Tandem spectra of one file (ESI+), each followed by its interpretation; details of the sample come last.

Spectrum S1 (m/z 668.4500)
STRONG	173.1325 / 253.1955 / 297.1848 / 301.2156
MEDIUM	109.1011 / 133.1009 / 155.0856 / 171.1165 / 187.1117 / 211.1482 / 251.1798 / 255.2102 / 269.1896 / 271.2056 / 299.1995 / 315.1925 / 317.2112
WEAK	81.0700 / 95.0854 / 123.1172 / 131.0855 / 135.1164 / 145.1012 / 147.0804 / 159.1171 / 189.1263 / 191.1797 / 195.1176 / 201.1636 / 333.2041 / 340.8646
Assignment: Formula candidates: C33H67NO10P+, score 0.32. By mass alone: 173.1325 C13H17+, 171.1165 C13H15+, 155.0856 C12H11+, 133.1009 C10H13+, 109.1011 C8H13+. RT = 5.4 min

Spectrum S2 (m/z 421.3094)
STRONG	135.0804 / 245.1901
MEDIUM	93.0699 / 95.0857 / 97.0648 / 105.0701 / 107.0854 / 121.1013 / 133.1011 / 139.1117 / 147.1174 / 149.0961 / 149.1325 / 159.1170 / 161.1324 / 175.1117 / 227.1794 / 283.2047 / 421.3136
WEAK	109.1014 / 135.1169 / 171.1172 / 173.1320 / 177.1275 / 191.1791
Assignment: Peaks explained: 245.1901 C17H25O+, 175.1117 C12H15O+, 149.1325 C11H17+, 135.0804 C9H11O+. Tentative composition C29H41O2+. Estimated probability 0.81. RT = 5.6 min

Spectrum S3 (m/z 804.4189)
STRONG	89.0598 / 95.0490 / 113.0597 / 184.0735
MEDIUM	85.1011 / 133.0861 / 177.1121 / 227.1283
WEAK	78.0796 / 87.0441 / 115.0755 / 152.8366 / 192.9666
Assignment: By mass alone: 133.0861 C6H13O3+, 89.0598 C4H9O2+, 85.1011 C6H13+. RT = 5.6 min

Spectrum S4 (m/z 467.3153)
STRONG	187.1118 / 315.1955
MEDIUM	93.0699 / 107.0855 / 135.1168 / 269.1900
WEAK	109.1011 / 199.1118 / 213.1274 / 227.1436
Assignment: Fragments: 315.1955 C20H27O3+, 187.1118 C13H15O+, 135.1168 C10H15+, 107.0855 C8H11+. Ion C30H43O4+, likely [M+H]+ of C30H42O4; structure open. Likely class: Prenol lipids. Estimated probability 0.76. RT = 5.6 min

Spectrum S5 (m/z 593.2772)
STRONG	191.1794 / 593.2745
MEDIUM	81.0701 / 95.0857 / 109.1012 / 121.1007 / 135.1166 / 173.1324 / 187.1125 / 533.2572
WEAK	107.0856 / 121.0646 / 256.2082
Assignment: Formula candidates: C27H45O14+, score 0.20; C31H45O9S+, score 0.15. Precursor loses C2H4O2 to 533.2572. By mass alone: 173.1324 C13H17+, 135.1166 C10H15+, 121.1007 C9H13+, 109.1012 C8H13+, 107.0856 C8H11+, 95.0857 C7H11+, 81.0701 C6H9+. RT = 5.7 min

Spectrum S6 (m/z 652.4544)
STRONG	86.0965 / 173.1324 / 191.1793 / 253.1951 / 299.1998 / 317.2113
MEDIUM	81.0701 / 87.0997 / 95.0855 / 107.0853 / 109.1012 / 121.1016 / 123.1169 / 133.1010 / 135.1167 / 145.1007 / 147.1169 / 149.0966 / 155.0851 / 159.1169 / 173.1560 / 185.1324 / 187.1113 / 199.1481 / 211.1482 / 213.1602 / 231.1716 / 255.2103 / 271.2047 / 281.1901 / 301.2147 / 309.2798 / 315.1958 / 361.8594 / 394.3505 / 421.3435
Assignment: Formula candidates: C35H62N3O8+, score 0.16. By mass alone: 173.1324 C13H17+, 159.1169 C12H15+, 155.0851 C12H11+, 123.1169 C9H15+, 109.1012 C8H13+, 107.0853 C8H11+, 95.0855 C7H11+, 86.0965 C5H12N+. RT = 5.8 min

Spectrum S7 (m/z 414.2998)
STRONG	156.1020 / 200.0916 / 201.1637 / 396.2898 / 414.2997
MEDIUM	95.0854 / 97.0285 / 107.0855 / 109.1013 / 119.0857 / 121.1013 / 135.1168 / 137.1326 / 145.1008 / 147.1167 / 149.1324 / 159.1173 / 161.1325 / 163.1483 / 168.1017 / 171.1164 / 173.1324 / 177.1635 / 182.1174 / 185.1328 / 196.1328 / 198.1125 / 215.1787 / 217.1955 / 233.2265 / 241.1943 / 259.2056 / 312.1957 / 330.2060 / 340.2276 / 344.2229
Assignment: Ion C26H40NO3+, likely [M+H]+ of C26H39NO3; structure open. Estimated probability 0.94. RT = 5.9 min.
Ranked candidates for C26H39NO3 [M+H]+: CC=C(C)C1C(C)=CC2(C)CC(C)CCC2C1C(O)=C1C(=O)C(C(C)C)N(C)C1=O (in silico) 0.09 | Myceliothermophin A, CC=C(C)C1C(C)=CC2(C)CC(C)CCC2C1C(=O)C1=CC(O)(CC(C)C)NC1=O 0.07 | CC=C(C)C1C(C)=CC2CC(C)CC(C)C2C1C(O)=C1C(=O)C(C(C)C)N(C)C1=O 0.07 | none of these 0.77

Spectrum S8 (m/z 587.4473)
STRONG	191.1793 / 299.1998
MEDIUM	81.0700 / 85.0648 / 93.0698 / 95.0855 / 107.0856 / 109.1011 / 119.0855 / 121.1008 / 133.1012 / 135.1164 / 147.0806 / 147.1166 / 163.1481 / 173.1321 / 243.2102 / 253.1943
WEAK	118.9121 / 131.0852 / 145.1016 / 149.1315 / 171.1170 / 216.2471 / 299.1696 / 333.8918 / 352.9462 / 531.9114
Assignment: Formula candidates: C40H59O3+, score 0.45. By mass alone: 163.1481 C12H19+, 147.1166 C11H15+, 135.1164 C10H15+, 133.1012 C10H13+, 121.1008 C9H13+, 109.1011 C8H13+, 107.0856 C8H11+, 95.0855 C7H11+. RT = 5.9 min

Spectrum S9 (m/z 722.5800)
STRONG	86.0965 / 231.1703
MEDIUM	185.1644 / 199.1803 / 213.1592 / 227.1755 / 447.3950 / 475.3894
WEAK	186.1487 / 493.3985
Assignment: Main product ions: 475.3894 C29H51N2O3+, 447.3950 C28H51N2O2+, 231.1703 C11H23N2O3+, 199.1803 C11H23N2O+, 185.1644 C10H21N2O+, 86.0965 C5H12N+. Ion C40H76N5O6+, likely [M+NH4]+ of C40H72N4O6; structure open. Estimated probability 0.73. RT = 6.0 min

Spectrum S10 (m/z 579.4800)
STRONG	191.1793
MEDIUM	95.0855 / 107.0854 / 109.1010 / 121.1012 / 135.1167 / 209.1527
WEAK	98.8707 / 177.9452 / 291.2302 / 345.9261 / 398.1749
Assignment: Formula candidates: C39H63O3+, score 0.21. By mass alone: 135.1167 C10H15+, 121.1012 C9H13+, 109.1010 C8H13+, 107.0854 C8H11+, 95.0855 C7H11+. RT = 6.0 min

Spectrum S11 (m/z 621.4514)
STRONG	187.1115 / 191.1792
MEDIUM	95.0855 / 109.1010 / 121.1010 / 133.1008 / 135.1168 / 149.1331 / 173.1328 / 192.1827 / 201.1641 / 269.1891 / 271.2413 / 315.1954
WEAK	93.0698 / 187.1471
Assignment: Fragments: 315.1954 C20H27O3+, 191.1792 C14H23+, 187.1115 C13H15O+, 135.1168 C10H15+. Tentative composition C40H61O5+. Estimated probability 0.61. RT = 6.0 min

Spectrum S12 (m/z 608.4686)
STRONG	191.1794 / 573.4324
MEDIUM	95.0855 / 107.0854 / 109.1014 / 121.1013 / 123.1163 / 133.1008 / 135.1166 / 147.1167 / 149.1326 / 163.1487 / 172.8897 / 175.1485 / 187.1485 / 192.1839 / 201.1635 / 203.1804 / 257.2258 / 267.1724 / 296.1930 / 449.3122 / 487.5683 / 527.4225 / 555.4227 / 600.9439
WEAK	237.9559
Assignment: Main product ions: 573.4324 C39H57O3+, 191.1794 C14H23+. Tentative composition C39H62NO4+. Estimated probability 0.54. RT = 6.1 min

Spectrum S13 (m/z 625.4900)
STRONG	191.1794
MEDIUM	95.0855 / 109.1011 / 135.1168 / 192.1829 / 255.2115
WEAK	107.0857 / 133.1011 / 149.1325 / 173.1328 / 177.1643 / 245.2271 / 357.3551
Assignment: Formula candidates: C33H69O10+, score 0.37. By mass alone: 135.1168 C10H15+, 109.1011 C8H13+, 95.0855 C7H11+. RT = 6.2 min

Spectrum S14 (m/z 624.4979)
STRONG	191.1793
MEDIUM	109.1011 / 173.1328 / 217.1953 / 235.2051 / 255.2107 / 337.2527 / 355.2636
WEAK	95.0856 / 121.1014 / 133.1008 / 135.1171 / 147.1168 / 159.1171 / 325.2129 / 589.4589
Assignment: Peaks explained: 355.2636 C24H35O2+, 255.2107 C19H27+, 235.2051 C16H27O+, 217.1953 C16H25+, 191.1793 C14H23+, 173.1328 C13H17+. Ion C40H66NO4+, likely [M+NH4]+ of C40H62O4; structure open. Likely class: Prenol lipids. Estimated probability 0.72. RT = 6.3 min

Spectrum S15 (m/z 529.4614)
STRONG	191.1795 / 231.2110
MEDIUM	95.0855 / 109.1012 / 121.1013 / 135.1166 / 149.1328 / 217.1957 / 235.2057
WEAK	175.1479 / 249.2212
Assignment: Assigned ions: 231.2110 C17H27+, 217.1957 C16H25+, 191.1795 C14H23+, 149.1328 C11H17+. Tentative composition C35H61O3+. Likely class: Prenol lipids. Estimated probability 0.90. RT = 6.7 min

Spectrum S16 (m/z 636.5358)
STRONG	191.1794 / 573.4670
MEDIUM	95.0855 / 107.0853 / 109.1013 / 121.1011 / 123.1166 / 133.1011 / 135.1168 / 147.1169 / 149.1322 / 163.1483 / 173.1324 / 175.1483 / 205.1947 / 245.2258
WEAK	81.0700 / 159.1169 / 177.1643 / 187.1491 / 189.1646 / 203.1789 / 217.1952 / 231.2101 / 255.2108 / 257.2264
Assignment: Formula candidates: C42H70NO3+, score 0.79. Under C42H70NO3+: fragments: 573.4670 C40H61O2+, 245.2258 C18H29+, 191.1794 C14H23+, 173.1324 C13H17+, 163.1483 C12H19+, 109.1013 C8H13+. RT = 6.7 min

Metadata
Sample origin: Cucumis melo
Mass spectrometer: q-exactive
Sample metadata: time: 45 days plant; material: root; treatment: untreated seeds (control)
Title: Bacterized plants 2 - control and 3610
Keywords: Bacillus, melon
Repository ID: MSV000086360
